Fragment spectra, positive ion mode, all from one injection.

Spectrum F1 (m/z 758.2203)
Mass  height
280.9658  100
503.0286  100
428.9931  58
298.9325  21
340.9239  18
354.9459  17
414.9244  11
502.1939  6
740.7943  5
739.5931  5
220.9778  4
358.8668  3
Likely siloxane background ion. A better scan would help confirm this. It comes off at 22.6 min.

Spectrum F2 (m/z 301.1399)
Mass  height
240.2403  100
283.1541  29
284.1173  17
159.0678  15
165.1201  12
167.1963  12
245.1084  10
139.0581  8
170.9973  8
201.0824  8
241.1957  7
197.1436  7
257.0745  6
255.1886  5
The ion is C16H22NaO4+. This ion alone may not settle the call. It comes off at 22.1 min.

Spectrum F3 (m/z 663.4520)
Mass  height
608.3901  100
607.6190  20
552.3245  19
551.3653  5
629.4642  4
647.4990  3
The ion is C42H64O4P+. A better scan would help confirm this. Much of the strong signal is not assigned to this ion. It comes off at 21.4 min.

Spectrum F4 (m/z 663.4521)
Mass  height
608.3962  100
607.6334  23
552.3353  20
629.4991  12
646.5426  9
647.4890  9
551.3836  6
[M+H]+ of C42H63O4P, probably Tris(2,4-di-tert-butylphenyl)phosphate, CC(C)(C)c1ccc(OP(=O)(Oc2ccc(C(C)(C)C)cc2C(C)(C)C)Oc2ccc(C(C)(C)C)cc2C(C)(C)C)c(C(C)(C)C)c1. A better scan would help confirm this. It comes off at 22.6 min.
Structure candidates for C42H63O4P [M+H]+, most likely first: 77% Tris(2,4-di-tert-butylphenyl)phosphate, CC(C)(C)c1ccc(OP(=O)(Oc2ccc(C(C)(C)C)cc2C(C)(C)C)Oc2ccc(C(C)(C)C)cc2C(C)(C)C)c(C(C)(C)C)c1; 23% not listed

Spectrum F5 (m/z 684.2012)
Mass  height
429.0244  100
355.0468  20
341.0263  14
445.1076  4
Likely siloxane background ion. A better scan would help confirm this. It comes off at 21.6 min.

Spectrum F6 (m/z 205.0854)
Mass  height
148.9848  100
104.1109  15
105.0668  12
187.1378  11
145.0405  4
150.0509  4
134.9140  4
Best ion formula, uncertain: C12H13O3+. A better scan would help confirm this. Much of the strong signal is not assigned to this ion. It comes off at 21.2 min.

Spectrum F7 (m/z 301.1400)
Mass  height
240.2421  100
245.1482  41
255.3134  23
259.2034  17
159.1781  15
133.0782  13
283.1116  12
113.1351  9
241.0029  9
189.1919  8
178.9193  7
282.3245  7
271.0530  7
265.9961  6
The ion is C16H22NaO4+. This ion alone may not settle the call. It comes off at 21.2 min.

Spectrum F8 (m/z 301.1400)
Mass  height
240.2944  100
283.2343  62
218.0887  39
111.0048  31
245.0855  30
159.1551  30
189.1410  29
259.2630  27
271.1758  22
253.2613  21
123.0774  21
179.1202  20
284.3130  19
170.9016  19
The ion is C16H22NaO4+. This ion alone may not settle the call. It comes off at 23.5 min.

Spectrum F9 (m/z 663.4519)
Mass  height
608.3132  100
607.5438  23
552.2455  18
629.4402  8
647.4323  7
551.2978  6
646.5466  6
The ion is C42H64O4P+. A better scan would help confirm this. Much of the strong signal is not assigned to this ion. It comes off at 22.1 min.

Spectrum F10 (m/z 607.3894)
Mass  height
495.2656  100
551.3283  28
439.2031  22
Neutral losses: C4H8 to 551.3283. Ion C38H56O4P+, likely [M+H]+ of C38H55O4P; structure open. Likely class: Organic phosphoric acids and derivatives. It comes off at 21.1 min.
Structure candidates for C38H55O4P [M+H]+, most likely first: 16% CC(C)(C)c1ccc(OP(=O)(Oc2ccc(C(C)(C)C)cc2C(C)(C)C)Oc2ccc(C(C)(C)C)cc2C(C)(C)C)cc1 (in silico); 4% (2-tert-butylphenyl) bis(2,4-ditert-butylphenyl) phosphate, CC(C)(C)c1ccc(OP(=O)(Oc2ccccc2C(C)(C)C)Oc2ccc(C(C)(C)C)cc2C(C)(C)C)c(C(C)(C)C)c1; 80% not listed

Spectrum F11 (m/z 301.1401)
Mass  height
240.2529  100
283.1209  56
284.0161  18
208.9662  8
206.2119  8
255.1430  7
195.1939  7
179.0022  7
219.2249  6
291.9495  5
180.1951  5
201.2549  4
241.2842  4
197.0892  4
Best ion formula, uncertain: C16H22NaO4+. A better scan would help confirm this. It comes off at 22.5 min.

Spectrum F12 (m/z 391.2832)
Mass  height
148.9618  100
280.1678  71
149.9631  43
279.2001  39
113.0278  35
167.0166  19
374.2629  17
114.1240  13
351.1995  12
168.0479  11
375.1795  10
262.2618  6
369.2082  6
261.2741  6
Best ion formula, uncertain: C24H39O4+. A better scan would help confirm this. Much of the strong signal is not assigned to this ion. It comes off at 21.6 min.

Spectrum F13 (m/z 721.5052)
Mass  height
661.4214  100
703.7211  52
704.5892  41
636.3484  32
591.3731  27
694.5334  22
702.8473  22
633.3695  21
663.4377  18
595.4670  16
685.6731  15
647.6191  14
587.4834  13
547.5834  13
Best ion formula, uncertain: C38H73O12+. A better scan would help confirm this. It comes off at 21.4 min.

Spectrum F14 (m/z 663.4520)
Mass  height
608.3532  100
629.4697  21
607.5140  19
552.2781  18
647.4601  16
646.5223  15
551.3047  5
The ion is C42H64O4P+. A better scan would help confirm this. Much of the strong signal is not assigned to this ion. It comes off at 23.4 min.

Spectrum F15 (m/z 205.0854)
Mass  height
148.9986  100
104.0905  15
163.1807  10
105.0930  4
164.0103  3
Best ion formula, uncertain: C12H13O3+. A better scan would help confirm this. Much of the strong signal is not assigned to this ion. It comes off at 22.9 min.

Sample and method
Acquired on: LTQ Velos ETD
Sample: method: LC-MS/MS lipidomics, positive mode; run type: blank
Dataset: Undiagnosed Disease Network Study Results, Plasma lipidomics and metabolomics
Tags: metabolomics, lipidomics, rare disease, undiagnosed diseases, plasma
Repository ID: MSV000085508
